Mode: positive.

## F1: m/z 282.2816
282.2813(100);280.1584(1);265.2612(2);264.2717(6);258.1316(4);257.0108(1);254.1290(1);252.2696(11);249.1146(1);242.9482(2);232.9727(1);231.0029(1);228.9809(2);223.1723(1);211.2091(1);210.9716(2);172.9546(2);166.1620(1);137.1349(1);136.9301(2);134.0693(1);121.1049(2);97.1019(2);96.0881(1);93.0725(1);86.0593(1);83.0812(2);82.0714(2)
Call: Tentative composition C18H36NO+. Elutes at 421 s.

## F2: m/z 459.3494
459.3430(48);457.2891(13);443.3496(17);442.3391(31);441.3384(100) [C29H45O3+ (loss of H2O)];424.3239(23);423.3282(59) [C29H43O2+ (loss of 2 H2O)];416.2908(11);415.2834(28) [C26H39O4+ (loss of C3H8)];413.3372(16);395.3341(17) [C28H43O+ (loss of CH2O2 + H2O)];357.2798(13) [C24H37O2+ (loss of C5H10O2)];285.2444(60) [C17H33O3+ (loss of C12H14O)];247.1716(32) [C16H23O2+];235.1734(10);233.1570(52) [C15H21O2+];231.1374(15) [C15H19O2+];221.1601(13);203.1835(19);189.1658(20) [C14H21+];187.1525(60);177.1662(37) [C13H21+];175.1525(21);173.1352(14);161.1351(19);147.1203(13);145.1024(25) [C11H13+];121.1014(13) [C9H13+]
Call: C29H47O4+; most likely C29H46O4 as [M+H]+. No structure assigned. Likely class: Prenol lipids. (p = 0.79). Elutes at 411 s.

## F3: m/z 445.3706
445.3652(8) [C29H49O3+ precursor];443.3416(16);428.3600(19);427.3599(100) [C29H47O2+ (loss of H2O)];427.3185(9);409.3482(60) [C29H45O+ (loss of 2 H2O)];289.2225(12);237.0560(7);233.1923(14) [C16H25O+];219.1765(29) [C15H23O+];216.1836(7);215.1805(16) [C16H23+];205.1586(12) [C14H21O+];201.1640(12) [C15H21+];193.1601(12) [C13H21O+];191.1475(9);189.1653(8) [C14H21+];175.1500(12) [C13H19+];173.1317(13);161.1337(15) [C12H17+];159.1212(8);157.1008(11) [C12H13+];147.1177(10) [C11H15+];145.1014(7) [C11H13+];135.1182(15) [C10H15+];135.0798(8) [C9H11O+];133.1005(9) [C10H13+];123.1196(8)
Call: C29H49O3+; most likely C29H48O3 as [M+H]+. No structure assigned. (p = 0.76). Elutes at 414 s.

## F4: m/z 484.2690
484.2727(30) [C21H43NO9P+ precursor];482.3342(9);481.3820(3);481.3259(5);467.2636(5);466.2558(20) [C21H41NO8P+ (loss of H2O)];413.2285(3);380.2301(7);379.2242(27) [C18H36O6P+ (loss of C3H7NO3)];313.2762(5) [C19H37O3+ (loss of C2H6NO6P)];312.2554(13) [C18H34NO3+ (loss of C3H9O6P)];300.2635(22);299.2596(100) [C18H35O3+ (loss of C3H8NO6P)];184.0761(9);173.0229(5);158.0579(3);155.0125(15);149.0967(5) [C10H13O+];106.0509(22) [C3H8NO3+];90.0554(20) [C3H8NO2+];88.0391(14) [C3H6NO2+];81.0676(4)
Call: A weak lead: LPS 15:0, C21H42NO9P, [M+H]+. (p = 0.52). Elutes at 413 s.

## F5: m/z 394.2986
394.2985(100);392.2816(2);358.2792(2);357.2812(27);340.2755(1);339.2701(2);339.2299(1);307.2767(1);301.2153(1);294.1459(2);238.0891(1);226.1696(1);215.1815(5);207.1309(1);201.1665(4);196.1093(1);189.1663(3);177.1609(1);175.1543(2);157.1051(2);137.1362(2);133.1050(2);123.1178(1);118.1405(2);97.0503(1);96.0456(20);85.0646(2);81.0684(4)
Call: Tentative composition C23H40NO4+. A better scan would help confirm this. Elutes at 411 s.

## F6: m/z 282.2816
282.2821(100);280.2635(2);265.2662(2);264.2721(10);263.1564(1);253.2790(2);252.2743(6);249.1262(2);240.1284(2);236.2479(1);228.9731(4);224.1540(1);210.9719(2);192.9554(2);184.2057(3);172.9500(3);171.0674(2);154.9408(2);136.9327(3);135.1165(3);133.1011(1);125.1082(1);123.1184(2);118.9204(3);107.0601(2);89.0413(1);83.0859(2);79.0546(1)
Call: The ion is C18H36NO+. A better scan would help confirm this. Elutes at 419 s.

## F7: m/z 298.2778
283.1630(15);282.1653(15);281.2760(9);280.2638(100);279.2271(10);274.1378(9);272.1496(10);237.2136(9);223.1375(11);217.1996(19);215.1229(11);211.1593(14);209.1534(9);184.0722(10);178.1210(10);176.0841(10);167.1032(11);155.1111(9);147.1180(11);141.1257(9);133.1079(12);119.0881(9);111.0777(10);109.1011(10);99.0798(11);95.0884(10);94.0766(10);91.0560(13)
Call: The ion is C18H36NO2+. A better scan would help confirm this. Elutes at 402 s.

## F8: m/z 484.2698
484.2661(33) [C21H43NO9P+ precursor];482.3259(22);481.3247(7);467.2614(10);466.2568(23) [C21H41NO8P+ (loss of H2O)];451.3203(6);379.2255(29) [C18H36O6P+ (loss of C3H7NO3)];312.2574(11) [C18H34NO3+ (loss of C3H9O6P)];300.2641(13);299.2603(100) [C18H35O3+ (loss of C3H8NO6P)];201.0711(3);184.0752(28);173.0225(5) [C3H10O6P+];155.0092(11);149.0979(4);147.1176(4) [C11H15+];121.0996(3);106.0513(19) [C3H8NO3+];98.9822(4);88.0379(12);81.0695(5) [C6H9+]
Call: A weak lead: LPS 15:0, C21H42NO9P, [M+H]+. (p = 0.63). Elutes at 416 s.

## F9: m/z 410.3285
410.3284(13) [C24H44NO4+ precursor];408.3100(7);376.2984(3);375.2931(15) [C24H39O3+ (loss of H2O + NH3)];373.2744(5);359.2894(5);358.2852(20);357.2806(100) [C24H37O2+ (loss of 2 H2O + NH3)];356.2719(3);355.2651(10);339.2685(5) [C24H35O+ (loss of H9NO3)];337.2586(3);261.1881(4);247.1718(5);235.1726(3);229.1976(4);215.1841(4);195.1442(3);149.1337(4);121.1040(4);119.0879(3)
Call: Likely ChenoDeoxyCholic acid, CC(CCC(=O)O)C1CCC2C3C(O)CC4CC(O)CCC4(C)C3CCC12C or a close isomer (C24H40O4, [M+NH4]+). Likely class: Steroids and steroid derivatives. (p = 0.84). Elutes at 409 s.
Chance of each structure for C24H40O4 [M+NH4]+: Deoxycholic acid, CC(CCC(=O)O)C1CCC2C3CCC4CC(O)CCC4(C)C3CC(O)C12C, p=30%; ChenoDeoxyCholic acid, CC(CCC(=O)O)C1CCC2C3C(O)CC4CC(O)CCC4(C)C3CCC12C, p=9%; Hyodeoxycholic acid, CC(CCC(=O)O)C1CCC2C3CC(O)C4CC(O)CCC4(C)C3CCC12C, p=9%; CC(CCC(=O)O)C1CCC2C3CCC4CC(O)CCC4(C)C3C(O)CC12C, p=5%; something else, p=47%

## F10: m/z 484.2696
484.2715(17) [C21H43NO9P+ precursor];482.3265(39);466.2577(16) [C21H41NO8P+ (loss of H2O)];379.2269(12) [C18H36O6P+ (loss of C3H7NO3)];312.2556(7) [C18H34NO3+ (loss of C3H9O6P)];311.2635(3);300.2632(12);299.2601(76) [C18H35O3+ (loss of C3H8NO6P)];185.0806(5);184.0748(100) [C5H15NO4P+];155.0112(9) [C3H8O5P+];125.0012(6) [C2H6O4P+];106.0501(13) [C3H8NO3+];88.0394(10) [C3H6NO2+]
Call: A weak lead: LPS 15:0, C21H42NO9P, [M+H]+. (p = 0.65). Elutes at 418 s.

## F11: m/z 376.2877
376.2871(100) [C23H38NO3+ precursor];374.2257(5);373.9710(2);359.1757(3);358.2807(3);357.2776(15);341.2440(3);339.2586(3);333.1745(2);332.2646(2);321.6904(3);294.3041(2);292.0370(4);275.2116(2);266.1690(2);259.2112(3);244.2216(2);203.1330(2);195.1468(4);181.1282(2);149.1317(4);146.0656(2);109.1000(2);107.0869(2) [C8H11+];97.1004(3) [C7H13+];97.0636(2);96.0447(34) [C5H6NO+];84.0833(2)
Call: Tentative composition C23H38NO3+. A better scan would help confirm this. (p = 0.81). Elutes at 421 s.
Chance of each structure for C23H37NO3 [M+H]+: COC(=O)CCC12C3CCCC4(O)C3CC3CN4C1C(C(C)C)CCC32C, p=10%; COC(=O)CCC12C3CCCC34CCC3N(C4)C1(O)C(C(C)C)CCC32C, p=3%; something else, p=87%

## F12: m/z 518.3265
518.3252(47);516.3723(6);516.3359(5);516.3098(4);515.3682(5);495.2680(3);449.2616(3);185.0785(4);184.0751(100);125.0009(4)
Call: Likely the lipid LPC 18:3 (C26H48NO7P, [M+H]+). (p = 0.80). Elutes at 403 s.

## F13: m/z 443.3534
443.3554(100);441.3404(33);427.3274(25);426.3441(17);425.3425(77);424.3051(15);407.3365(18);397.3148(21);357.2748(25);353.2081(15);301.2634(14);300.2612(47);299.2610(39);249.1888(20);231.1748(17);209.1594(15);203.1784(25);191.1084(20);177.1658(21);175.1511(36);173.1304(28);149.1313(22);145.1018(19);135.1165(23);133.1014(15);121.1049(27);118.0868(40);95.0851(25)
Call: The ion is C29H47O3+. Elutes at 405 s.

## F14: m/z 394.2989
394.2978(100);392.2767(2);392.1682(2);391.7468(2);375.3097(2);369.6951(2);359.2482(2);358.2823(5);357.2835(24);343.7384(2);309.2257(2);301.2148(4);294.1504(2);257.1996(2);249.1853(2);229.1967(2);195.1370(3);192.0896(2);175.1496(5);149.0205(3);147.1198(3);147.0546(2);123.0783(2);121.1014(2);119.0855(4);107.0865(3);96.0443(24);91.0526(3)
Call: Tentative composition C23H40NO4+. A better scan would help confirm this. Elutes at 412 s.

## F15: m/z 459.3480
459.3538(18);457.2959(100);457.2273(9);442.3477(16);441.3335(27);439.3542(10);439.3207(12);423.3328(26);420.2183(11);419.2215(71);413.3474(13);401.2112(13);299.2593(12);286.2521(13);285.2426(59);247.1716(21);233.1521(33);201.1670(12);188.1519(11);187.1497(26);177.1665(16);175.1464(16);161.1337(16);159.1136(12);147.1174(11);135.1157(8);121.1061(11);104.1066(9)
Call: Tentative composition C29H47O4+. Elutes at 416 s.

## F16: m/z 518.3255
518.3247(100) [C26H49NO7P+ precursor];516.3202(3);516.2760(2);515.3351(3);500.3148(4) [C26H47NO6P+ (loss of H2O)];495.2646(3);467.2690(2);449.2596(2);258.1123(2);185.0794(2);184.0754(47);146.9829(2);125.0018(5) [C2H6O4P+];124.0397(3) [C6H6NO2+];105.1112(2);104.1073(14) [C5H14NO+];86.0959(3) [C5H12N+]
Call: C26H49NO7P+; most likely C26H48NO7P as [M+H]+. No structure assigned. Likely class: Glycerophospholipids. (p = 0.85). Elutes at 413 s.

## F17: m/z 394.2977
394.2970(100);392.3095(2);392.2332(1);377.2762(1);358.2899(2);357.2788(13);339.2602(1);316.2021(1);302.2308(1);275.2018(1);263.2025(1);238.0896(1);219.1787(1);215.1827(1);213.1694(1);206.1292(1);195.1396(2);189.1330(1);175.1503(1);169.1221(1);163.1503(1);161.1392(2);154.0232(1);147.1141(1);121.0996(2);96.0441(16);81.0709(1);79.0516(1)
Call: Tentative composition C23H40NO4+. A better scan would help confirm this. Elutes at 408 s.

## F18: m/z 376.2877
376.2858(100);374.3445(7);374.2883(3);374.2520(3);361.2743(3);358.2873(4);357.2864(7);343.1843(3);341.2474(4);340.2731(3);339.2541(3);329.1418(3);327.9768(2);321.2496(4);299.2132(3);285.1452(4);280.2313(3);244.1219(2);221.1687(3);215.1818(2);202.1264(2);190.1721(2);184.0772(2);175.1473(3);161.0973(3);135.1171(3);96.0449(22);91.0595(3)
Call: Tentative composition C23H38NO3+. A better scan would help confirm this. Elutes at 424 s.

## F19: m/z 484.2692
484.2687(20) [C21H43NO9P+ precursor];482.3848(3);482.3266(52);466.2593(10) [C21H41NO8P+ (loss of H2O)];451.3215(3);380.2284(4);379.2259(15) [C18H36O6P+ (loss of C3H7NO3)];312.2583(7);311.2592(3);300.2660(9);299.2604(66) [C18H35O3+ (loss of C3H8NO6P)];185.0803(6);184.0750(100) [C5H15NO4P+];173.0224(4);155.0138(5);125.0005(3);106.0513(14) [C3H8NO3+];88.0379(8);86.0961(4)
Call: A weak lead: LPS 15:0, C21H42NO9P, [M+H]+. (p = 0.66). Elutes at 419 s.

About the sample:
Organism or sample type: Mus musculus
Acquired on: maXis
Run details: treatment: normal chow diet; genotype: Cd8a knockout; strain: C57Bl/6; material: feces; method: reverse phase C18, ESI positive, maXis Impact HD; time: 6 months; extract: ethanol-water (9:1); antibiotics: none; health: CD8KO
Data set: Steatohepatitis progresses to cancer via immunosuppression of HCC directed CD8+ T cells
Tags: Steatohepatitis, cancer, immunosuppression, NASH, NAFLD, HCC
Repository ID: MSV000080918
